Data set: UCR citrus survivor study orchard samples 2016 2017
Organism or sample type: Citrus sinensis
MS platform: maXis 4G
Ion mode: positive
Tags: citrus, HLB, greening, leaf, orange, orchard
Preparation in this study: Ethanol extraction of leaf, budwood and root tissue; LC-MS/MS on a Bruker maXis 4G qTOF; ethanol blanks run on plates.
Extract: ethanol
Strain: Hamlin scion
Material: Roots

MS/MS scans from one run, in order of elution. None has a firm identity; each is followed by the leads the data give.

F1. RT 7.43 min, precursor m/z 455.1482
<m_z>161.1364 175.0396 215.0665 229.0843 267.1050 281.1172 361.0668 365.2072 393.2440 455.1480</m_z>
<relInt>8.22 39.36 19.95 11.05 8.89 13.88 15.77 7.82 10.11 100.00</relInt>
Ion formula probably C28H23O6+. This ion alone may not settle the call.

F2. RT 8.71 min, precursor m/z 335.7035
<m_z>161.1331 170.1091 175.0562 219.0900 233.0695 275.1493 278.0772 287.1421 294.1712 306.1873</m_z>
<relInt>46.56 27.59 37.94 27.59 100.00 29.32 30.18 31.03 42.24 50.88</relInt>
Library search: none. Formula: undetermined.

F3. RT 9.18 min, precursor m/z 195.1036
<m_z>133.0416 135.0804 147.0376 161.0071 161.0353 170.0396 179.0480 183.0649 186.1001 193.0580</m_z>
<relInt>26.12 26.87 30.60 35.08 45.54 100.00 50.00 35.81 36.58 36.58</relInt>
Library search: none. Formula: undetermined.

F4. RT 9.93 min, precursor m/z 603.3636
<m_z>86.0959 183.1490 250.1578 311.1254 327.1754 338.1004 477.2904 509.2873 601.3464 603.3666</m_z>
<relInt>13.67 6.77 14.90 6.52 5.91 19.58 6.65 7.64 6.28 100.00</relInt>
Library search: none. Formula: undetermined. Fragments with one fitting formula: 86.0959 C5H12N+. Possible markers: 86.0959 (leucine or isoleucine immonium).

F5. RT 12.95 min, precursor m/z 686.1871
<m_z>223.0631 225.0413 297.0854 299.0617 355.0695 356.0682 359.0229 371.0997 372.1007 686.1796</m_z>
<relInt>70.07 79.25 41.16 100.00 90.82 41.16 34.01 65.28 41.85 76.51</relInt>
Reads as siloxane background ion.
